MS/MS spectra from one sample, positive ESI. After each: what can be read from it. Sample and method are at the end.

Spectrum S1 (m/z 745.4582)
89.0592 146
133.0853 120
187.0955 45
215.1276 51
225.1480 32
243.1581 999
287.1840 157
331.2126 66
Tentative composition C35H69O16+. Another ion of the same compound would help confirm this. RT 7.1 min.
Fragment ions: m/z 89.0592 C4H9O2+; m/z 187.0955 C9H15O4+; m/z 215.1276 C11H19O4+; m/z 243.1581 C13H23O4+; m/z 287.1840 C15H27O5+

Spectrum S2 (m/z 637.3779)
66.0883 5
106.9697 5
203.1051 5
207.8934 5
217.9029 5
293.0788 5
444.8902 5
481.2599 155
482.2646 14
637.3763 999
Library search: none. Ranked ion formulas (unconfirmed): C35H59O6P2+ 0.11. RT 7.3 min.

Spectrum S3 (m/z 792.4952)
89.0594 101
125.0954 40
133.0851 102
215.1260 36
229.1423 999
Likely formula C36H70O17 ([M+NH4]+, ion C36H74NO17+). RT 7.4 min.
Fragment ions: m/z 89.0594 C4H9O2+; m/z 125.0954 C8H13O+; m/z 229.1423 C12H21O4+
Structure candidates for C36H70O17 [M+NH4]+, most likely first: COC(=O)CCCCCCCC(=O)OCCOCCOCCOCCOCCOCCOCCOCCOCCOCCOCCOCCOCCO (in silico): 13%; O=C(O)CCCCCCCCC(=O)OCCOCCOCCOCCOCCOCCOCCOCCOCCOCCOCCOCCOCCO (in silico): 3%; not listed: 84%

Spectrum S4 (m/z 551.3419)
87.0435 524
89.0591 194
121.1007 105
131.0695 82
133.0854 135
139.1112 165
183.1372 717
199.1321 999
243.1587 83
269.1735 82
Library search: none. Ranked ion formulas (unconfirmed): C27H51O11+ 0.83. If right, neutral C27H50O11, [M+H]+. Assuming C27H51O11+: peaks explained: 269.1735 C15H25O4+, 243.1587 C13H23O4+, 199.1321 C11H19O3+, 183.1372 C11H19O2+, 139.1112 C9H15O+, 131.0695 C6H11O3+, 121.1007 C9H13+, 89.0591 C4H9O2+, 87.0435 C4H7O2+. RT 7.4 min.

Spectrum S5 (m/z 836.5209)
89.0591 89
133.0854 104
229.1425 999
Likely formula C38H74O18 ([M+NH4]+, ion C38H78NO18+). RT 7.4 min.
Fragment ions: m/z 89.0591 C4H9O2+; m/z 229.1425 C12H21O4+
Structure candidates for C38H74O18 [M+NH4]+, most likely first: COC(=O)CCCCCCCC(=O)OCCOCCOCCOCCOCCOCCOCCOCCOCCOCCOCCOCCOCCOCCO (in silico): 14%; O=C(O)CCCCCCCCC(=O)OCCOCCOCCOCCOCCOCCOCCOCCOCCOCCOCCOCCOCCOCCO (in silico): 4%; not listed: 82%

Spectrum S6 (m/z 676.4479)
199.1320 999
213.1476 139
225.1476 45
Likely formula C31H62O14 ([M+NH4]+, ion C31H66NO14+). RT 7.5 min.
Fragment ions: m/z 199.1320 C11H19O3+; m/z 213.1476 C12H21O3+; m/z 225.1476 C13H21O3+

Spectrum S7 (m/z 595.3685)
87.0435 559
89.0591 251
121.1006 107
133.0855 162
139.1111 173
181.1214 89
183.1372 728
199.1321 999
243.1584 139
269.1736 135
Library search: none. Ranked ion formulas (unconfirmed): C29H55O12+ 0.73. If right, neutral C29H54O12, [M+H]+. Assuming C29H55O12+: fragment formulas: 269.1736 C15H25O4+, 243.1584 C13H23O4+, 199.1321 C11H19O3+, 183.1372 C11H19O2+, 181.1214 C11H17O2+, 139.1111 C9H15O+, 121.1006 C9H13+, 89.0591 C4H9O2+, 87.0435 C4H7O2+. RT 7.5 min.

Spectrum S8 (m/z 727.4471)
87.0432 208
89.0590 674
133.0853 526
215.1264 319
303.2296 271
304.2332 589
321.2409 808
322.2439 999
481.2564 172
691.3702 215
Tentative composition C35H67O15+. RT 7.6 min.
Fragment ions: m/z 87.0432 C4H7O2+; m/z 89.0590 C4H9O2+; m/z 215.1264 C11H19O4+; m/z 303.2296 C20H31O2+; m/z 321.2409 C20H33O3+
Structure candidates for C35H66O15 [M+H]+, most likely first: CCCCCCCCCCOCCOCCOCCOCCOCCOC(COC(COC(CO)OC=CCO)OC=CCO)OC=CCO: 14%; not listed: 86%

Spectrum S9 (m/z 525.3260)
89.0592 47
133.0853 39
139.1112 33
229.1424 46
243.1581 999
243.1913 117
Tentative composition C25H49O11+. Another ion of the same compound would help confirm this. RT 7.6 min.
Fragment ions: m/z 89.0592 C4H9O2+; m/z 229.1424 C12H21O4+; m/z 243.1581 C13H23O4+

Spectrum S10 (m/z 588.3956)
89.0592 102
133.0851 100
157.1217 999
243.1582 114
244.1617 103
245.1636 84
[M+NH4]+ of C27H54O12; best candidate, uncertain: CCCCCCC(=O)OCCOCCOCCOCCOCCOCCOCCOCCOCCOCCO. RT 7.7 min.
Fragment ions: m/z 89.0592 C4H9O2+; m/z 157.1217 C9H17O2+; m/z 243.1582 C13H23O4+
Structure candidates for C27H54O12 [M+NH4]+, most likely first: CCCCCCC(=O)OCCOCCOCCOCCOCCOCCOCCOCCOCCOCCO: 50%; not listed: 50%

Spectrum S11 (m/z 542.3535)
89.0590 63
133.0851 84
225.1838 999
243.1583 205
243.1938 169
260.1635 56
Likely formula C25H48O11 ([M+NH4]+, ion C25H52NO11+). RT 7.7 min.
Fragment ions: m/z 89.0590 C4H9O2+; m/z 225.1838 C14H25O2+; m/z 243.1583 C13H23O4+; m/z 243.1938 C14H27O3+; m/z 260.1635 C16H22NO2+

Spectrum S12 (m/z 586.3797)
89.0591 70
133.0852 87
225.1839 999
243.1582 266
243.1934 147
Likely formula C27H52O12 ([M+NH4]+, ion C27H56NO12+). RT 7.7 min.
Fragment ions: m/z 89.0591 C4H9O2+; m/z 225.1839 C14H25O2+; m/z 243.1582 C13H23O4+; m/z 243.1934 C14H27O3+

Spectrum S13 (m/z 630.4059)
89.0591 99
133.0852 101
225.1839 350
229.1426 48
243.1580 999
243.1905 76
Likely formula C29H56O13 ([M+NH4]+, ion C29H60NO13+). RT 7.8 min.
Fragment ions: m/z 89.0591 C4H9O2+; m/z 225.1839 C14H25O2+; m/z 229.1426 C12H21O4+; m/z 243.1580 C13H23O4+

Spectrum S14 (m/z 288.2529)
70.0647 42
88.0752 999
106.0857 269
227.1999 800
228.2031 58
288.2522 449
[M+H]+ of C16H33NO3; a weak lead is Lauryl diethanolamide, CCCCCCCCCCCC(=O)N(CCO)CCO or something close to it. Likely class: Fatty Acyls. RT 7.8 min.
Fragment ions: m/z 70.0647 C4H8N+; m/z 88.0752 C4H10NO+; m/z 106.0857 C4H12NO2+ (loss of C12H22O); m/z 227.1999 C14H27O2+ (loss of C2H7NO); m/z 288.2522 precursor
Structure candidates for C16H33NO3 [M+H]+, most likely first: Lauryl diethanolamide, CCCCCCCCCCCC(=O)N(CCO)CCO: 61%; 2-(2-hydroxyethylamino)ethyl dodecanoate, CCCCCCCCCCCC(=O)OCCNCCO: 6%; not listed: 33%

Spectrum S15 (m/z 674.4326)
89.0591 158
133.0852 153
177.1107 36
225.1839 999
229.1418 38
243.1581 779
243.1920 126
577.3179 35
Likely formula C31H60O14 ([M+NH4]+, ion C31H64NO14+). This scan alone may not settle the call. RT 7.8 min.
Fragment ions: m/z 89.0591 C4H9O2+; m/z 225.1839 C14H25O2+; m/z 243.1581 C13H23O4+

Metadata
Source given for the study: environmental samples
Instrument: LTQ Orbitrap Elite
Extract: PPL solid-phase extraction
Material: seawater or river water
Method: LC-MS/MS positive mode, LTQ Orbitrap Elite
Latitude and longitude as deposited: 32.58 N, 117.14 W
Setting: pier ocean water
Site: Imperial Beach
Dataset: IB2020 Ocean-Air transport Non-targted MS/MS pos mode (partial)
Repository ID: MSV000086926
